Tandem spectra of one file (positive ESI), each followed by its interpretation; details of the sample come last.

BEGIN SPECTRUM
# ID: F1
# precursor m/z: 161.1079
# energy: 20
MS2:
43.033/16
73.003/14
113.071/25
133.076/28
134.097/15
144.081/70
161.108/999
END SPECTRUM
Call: Likely formula C10H12N2 ([M+H]+, ion C10H13N2+).
Candidates for C10H12N2 [M+H]+, with the chance of each: Anatabine, C1=CCC(c2cccnc2)NC1: 0.17; Tryptamine, NCCc1c[nH]c2ccccc12: 0.15; NC1c2cnccc2CC12CC2: 0.07; 4,12-diazatricyclo[7.2.1.02,7]dodeca-2(7),3,5-triene, c1cc2c(cn1)C1CCC(C2)N1: 0.04; 6,12-diazatricyclo[7.2.1.02,7]dodeca-2(7),3,5-triene, c1cnc2c(c1)C1CCC(C2)N1: 0.04; other: 0.53
Assigned peaks: m/z 133.076 C8H9N2+; m/z 134.097 C9H12N+; m/z 144.081 C10H10N+; m/z 161.108 C10H13N2+ (precursor)

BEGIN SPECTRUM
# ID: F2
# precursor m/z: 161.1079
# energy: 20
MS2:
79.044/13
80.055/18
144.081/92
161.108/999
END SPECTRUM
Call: Likely formula C10H12N2 ([M+H]+, ion C10H13N2+). A better scan would help confirm this.
Candidates for C10H12N2 [M+H]+, with the chance of each: Tryptamine, NCCc1c[nH]c2ccccc12: 0.11; Anatabine, C1=CCC(c2cccnc2)NC1: 0.05; NC1c2cnccc2CC12CC2: 0.04; other: 0.80
Assigned peaks: m/z 144.081 C10H10N+; m/z 161.108 C10H13N2+ (precursor)

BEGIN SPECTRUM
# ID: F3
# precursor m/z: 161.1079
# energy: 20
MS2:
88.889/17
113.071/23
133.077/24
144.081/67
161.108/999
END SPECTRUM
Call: Likely formula C10H12N2 ([M+H]+, ion C10H13N2+).
Candidates for C10H12N2 [M+H]+, with the chance of each: Tryptamine, NCCc1c[nH]c2ccccc12: 0.14; Anatabine, C1=CCC(c2cccnc2)NC1: 0.07; NC1c2cnccc2CC12CC2: 0.05; other: 0.74
Assigned peaks: m/z 133.077 C8H9N2+; m/z 144.081 C10H10N+; m/z 161.108 C10H13N2+ (precursor)

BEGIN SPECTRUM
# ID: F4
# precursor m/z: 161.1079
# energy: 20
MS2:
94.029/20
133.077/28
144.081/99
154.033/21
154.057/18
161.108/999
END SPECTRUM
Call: Likely formula C10H12N2 ([M+H]+, ion C10H13N2+).
Candidates for C10H12N2 [M+H]+, with the chance of each: Tryptamine, NCCc1c[nH]c2ccccc12: 0.14; Anatabine, C1=CCC(c2cccnc2)NC1: 0.06; NC1c2cnccc2CC12CC2: 0.05; other: 0.75
Assigned peaks: m/z 133.077 C8H9N2+; m/z 144.081 C10H10N+; m/z 161.108 C10H13N2+ (precursor)

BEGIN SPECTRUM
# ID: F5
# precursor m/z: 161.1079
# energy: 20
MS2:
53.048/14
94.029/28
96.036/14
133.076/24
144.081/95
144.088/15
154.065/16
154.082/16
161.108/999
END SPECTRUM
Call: Likely formula C10H12N2 ([M+H]+, ion C10H13N2+). A better scan would help confirm this.
Candidates for C10H12N2 [M+H]+, with the chance of each: Tryptamine, NCCc1c[nH]c2ccccc12: 0.11; Anatabine, C1=CCC(c2cccnc2)NC1: 0.05; NC1c2cnccc2CC12CC2: 0.04; other: 0.80
Assigned peaks: m/z 133.076 C8H9N2+; m/z 144.081 C10H10N+; m/z 161.108 C10H13N2+ (precursor)

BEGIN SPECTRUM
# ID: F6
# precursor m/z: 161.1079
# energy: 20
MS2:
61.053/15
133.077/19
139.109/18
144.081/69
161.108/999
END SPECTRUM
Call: Likely formula C10H12N2 ([M+H]+, ion C10H13N2+). A better scan would help confirm this.
Candidates for C10H12N2 [M+H]+, with the chance of each: Tryptamine, NCCc1c[nH]c2ccccc12: 0.11; Anatabine, C1=CCC(c2cccnc2)NC1: 0.05; NC1c2cnccc2CC12CC2: 0.04; other: 0.80
Assigned peaks: m/z 133.077 C8H9N2+; m/z 144.081 C10H10N+; m/z 161.108 C10H13N2+ (precursor)

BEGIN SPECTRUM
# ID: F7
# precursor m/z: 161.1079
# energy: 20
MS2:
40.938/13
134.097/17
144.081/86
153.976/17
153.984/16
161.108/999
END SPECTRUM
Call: Likely formula C10H12N2 ([M+H]+, ion C10H13N2+).
Candidates for C10H12N2 [M+H]+, with the chance of each: Anatabine, C1=CCC(c2cccnc2)NC1: 0.07; Tryptamine, NCCc1c[nH]c2ccccc12: 0.06; other: 0.87
Assigned peaks: m/z 134.097 C9H12N+; m/z 144.081 C10H10N+; m/z 161.108 C10H13N2+ (precursor)

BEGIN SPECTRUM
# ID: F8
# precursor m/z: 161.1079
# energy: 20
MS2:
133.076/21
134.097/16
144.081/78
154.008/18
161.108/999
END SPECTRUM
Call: Likely formula C10H12N2 ([M+H]+, ion C10H13N2+). A better scan would help confirm this.
Candidates for C10H12N2 [M+H]+, with the chance of each: Anatabine, C1=CCC(c2cccnc2)NC1: 0.15; Tryptamine, NCCc1c[nH]c2ccccc12: 0.12; NC1c2cnccc2CC12CC2: 0.06; 4,12-diazatricyclo[7.2.1.02,7]dodeca-2(7),3,5-triene, c1cc2c(cn1)C1CCC(C2)N1: 0.04; 6,12-diazatricyclo[7.2.1.02,7]dodeca-2(7),3,5-triene, c1cnc2c(c1)C1CCC(C2)N1: 0.03; other: 0.60
Assigned peaks: m/z 133.076 C8H9N2+; m/z 134.097 C9H12N+; m/z 144.081 C10H10N+; m/z 161.108 C10H13N2+ (precursor)

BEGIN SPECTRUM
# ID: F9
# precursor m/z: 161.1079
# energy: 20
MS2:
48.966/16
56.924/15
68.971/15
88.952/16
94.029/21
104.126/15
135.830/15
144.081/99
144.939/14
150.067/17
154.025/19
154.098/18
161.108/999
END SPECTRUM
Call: Tentative composition C10H13N2+. A better scan would help confirm this.

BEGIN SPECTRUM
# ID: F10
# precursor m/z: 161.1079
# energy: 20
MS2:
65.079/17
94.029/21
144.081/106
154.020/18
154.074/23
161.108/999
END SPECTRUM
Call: Likely formula C10H12N2 ([M+H]+, ion C10H13N2+). A better scan would help confirm this.
Candidates for C10H12N2 [M+H]+, with the chance of each: Tryptamine, NCCc1c[nH]c2ccccc12: 0.11; Anatabine, C1=CCC(c2cccnc2)NC1: 0.05; NC1c2cnccc2CC12CC2: 0.04; other: 0.80
Assigned peaks: m/z 144.081 C10H10N+; m/z 161.108 C10H13N2+ (precursor)

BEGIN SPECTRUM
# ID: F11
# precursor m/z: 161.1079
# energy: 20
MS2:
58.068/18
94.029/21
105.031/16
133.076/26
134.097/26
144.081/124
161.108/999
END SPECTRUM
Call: Likely formula C10H12N2 ([M+H]+, ion C10H13N2+).
Candidates for C10H12N2 [M+H]+, with the chance of each: Anatabine, C1=CCC(c2cccnc2)NC1: 0.18; Tryptamine, NCCc1c[nH]c2ccccc12: 0.15; NC1c2cnccc2CC12CC2: 0.07; 4,12-diazatricyclo[7.2.1.02,7]dodeca-2(7),3,5-triene, c1cc2c(cn1)C1CCC(C2)N1: 0.04; 6,12-diazatricyclo[7.2.1.02,7]dodeca-2(7),3,5-triene, c1cnc2c(c1)C1CCC(C2)N1: 0.04; other: 0.52
Assigned peaks: m/z 133.076 C8H9N2+; m/z 134.097 C9H12N+; m/z 144.081 C10H10N+; m/z 161.108 C10H13N2+ (precursor)

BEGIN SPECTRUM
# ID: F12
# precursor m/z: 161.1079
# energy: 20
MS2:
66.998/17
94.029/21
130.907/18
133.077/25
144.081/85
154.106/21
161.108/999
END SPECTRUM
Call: Likely formula C10H12N2 ([M+H]+, ion C10H13N2+). A better scan would help confirm this.
Candidates for C10H12N2 [M+H]+, with the chance of each: Tryptamine, NCCc1c[nH]c2ccccc12: 0.11; Anatabine, C1=CCC(c2cccnc2)NC1: 0.05; NC1c2cnccc2CC12CC2: 0.04; other: 0.80
Assigned peaks: m/z 133.077 C8H9N2+; m/z 144.081 C10H10N+; m/z 161.108 C10H13N2+ (precursor)

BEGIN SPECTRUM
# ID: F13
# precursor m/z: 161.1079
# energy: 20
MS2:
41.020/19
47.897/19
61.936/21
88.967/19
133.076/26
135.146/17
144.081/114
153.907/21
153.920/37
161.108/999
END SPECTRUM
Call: Tentative composition C10H13N2+. A better scan would help confirm this.

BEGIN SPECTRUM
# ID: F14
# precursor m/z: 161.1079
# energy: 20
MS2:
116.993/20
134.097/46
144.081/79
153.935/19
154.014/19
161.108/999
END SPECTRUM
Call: Likely formula C10H12N2 ([M+H]+, ion C10H13N2+).
Candidates for C10H12N2 [M+H]+, with the chance of each: Tryptamine, NCCc1c[nH]c2ccccc12: 0.07; Anatabine, C1=CCC(c2cccnc2)NC1: 0.07; other: 0.86
Assigned peaks: m/z 134.097 C9H12N+; m/z 144.081 C10H10N+; m/z 161.108 C10H13N2+ (precursor)

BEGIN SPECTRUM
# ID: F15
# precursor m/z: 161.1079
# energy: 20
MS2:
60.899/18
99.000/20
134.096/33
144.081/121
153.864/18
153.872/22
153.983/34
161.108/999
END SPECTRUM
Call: Likely formula C10H12N2 ([M+H]+, ion C10H13N2+). A better scan would help confirm this.
Candidates for C10H12N2 [M+H]+, with the chance of each: Anatabine, C1=CCC(c2cccnc2)NC1: 0.06; Tryptamine, NCCc1c[nH]c2ccccc12: 0.05; other: 0.89
Assigned peaks: m/z 134.096 C9H12N+; m/z 144.081 C10H10N+; m/z 161.108 C10H13N2+ (precursor)

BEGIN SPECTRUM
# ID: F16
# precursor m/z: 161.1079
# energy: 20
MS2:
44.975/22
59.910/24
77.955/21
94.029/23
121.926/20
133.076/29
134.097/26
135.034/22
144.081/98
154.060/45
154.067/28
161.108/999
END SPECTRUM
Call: Tentative composition C10H13N2+. A better scan would help confirm this.

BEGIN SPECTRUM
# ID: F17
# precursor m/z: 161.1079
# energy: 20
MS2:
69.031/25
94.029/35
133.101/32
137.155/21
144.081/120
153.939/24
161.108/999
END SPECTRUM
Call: Tentative composition C10H13N2+. A better scan would help confirm this.

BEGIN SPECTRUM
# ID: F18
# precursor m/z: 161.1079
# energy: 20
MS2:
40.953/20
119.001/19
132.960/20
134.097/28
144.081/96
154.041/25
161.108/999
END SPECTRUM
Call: Likely formula C10H12N2 ([M+H]+, ion C10H13N2+). A better scan would help confirm this.
Candidates for C10H12N2 [M+H]+, with the chance of each: Tryptamine, NCCc1c[nH]c2ccccc12: 0.06; Anatabine, C1=CCC(c2cccnc2)NC1: 0.05; other: 0.89
Assigned peaks: m/z 134.097 C9H12N+; m/z 144.081 C10H10N+; m/z 161.108 C10H13N2+ (precursor)

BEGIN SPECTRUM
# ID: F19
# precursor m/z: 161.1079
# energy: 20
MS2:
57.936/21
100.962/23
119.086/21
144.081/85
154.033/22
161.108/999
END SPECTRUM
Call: Likely formula C10H12N2 ([M+H]+, ion C10H13N2+). A better scan would help confirm this.
Candidates for C10H12N2 [M+H]+, with the chance of each: Tryptamine, NCCc1c[nH]c2ccccc12: 0.11; Anatabine, C1=CCC(c2cccnc2)NC1: 0.05; NC1c2cnccc2CC12CC2: 0.04; other: 0.80
Assigned peaks: m/z 119.086 C9H11+; m/z 144.081 C10H10N+; m/z 161.108 C10H13N2+ (precursor)

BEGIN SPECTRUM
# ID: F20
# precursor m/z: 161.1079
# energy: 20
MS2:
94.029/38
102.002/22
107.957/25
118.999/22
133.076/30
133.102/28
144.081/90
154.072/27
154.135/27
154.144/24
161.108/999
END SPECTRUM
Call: Tentative composition C10H13N2+. A better scan would help confirm this.

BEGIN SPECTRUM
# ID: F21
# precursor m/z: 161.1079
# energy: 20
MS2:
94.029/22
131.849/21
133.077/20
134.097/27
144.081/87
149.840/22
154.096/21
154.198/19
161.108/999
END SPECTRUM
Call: Likely formula C10H12N2 ([M+H]+, ion C10H13N2+). A better scan would help confirm this.
Candidates for C10H12N2 [M+H]+, with the chance of each: Anatabine, C1=CCC(c2cccnc2)NC1: 0.15; Tryptamine, NCCc1c[nH]c2ccccc12: 0.10; other: 0.75
Assigned peaks: m/z 133.077 C8H9N2+; m/z 134.097 C9H12N+; m/z 144.081 C10H10N+; m/z 161.108 C10H13N2+ (precursor)

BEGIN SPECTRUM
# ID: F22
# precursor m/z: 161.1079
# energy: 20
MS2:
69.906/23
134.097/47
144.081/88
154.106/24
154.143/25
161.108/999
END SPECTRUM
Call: Likely formula C10H12N2 ([M+H]+, ion C10H13N2+). A better scan would help confirm this.
Candidates for C10H12N2 [M+H]+, with the chance of each: Tryptamine, NCCc1c[nH]c2ccccc12: 0.06; Anatabine, C1=CCC(c2cccnc2)NC1: 0.05; other: 0.89
Assigned peaks: m/z 134.097 C9H12N+; m/z 144.081 C10H10N+; m/z 161.108 C10H13N2+ (precursor)

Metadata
Sample origin: Bacteroides uniformis
Acquired on: Thermo Orbitrap Exploris 480
Medium: tryptic soy broth
Material: culture supernatant
Strain: strain A2
Run details: condition: MECFS; sample source: Human gut bacteria; chromatography: Reversed phase; CORTECS UPLC T3 (50 x 2.1mm, 1.6um)
Project: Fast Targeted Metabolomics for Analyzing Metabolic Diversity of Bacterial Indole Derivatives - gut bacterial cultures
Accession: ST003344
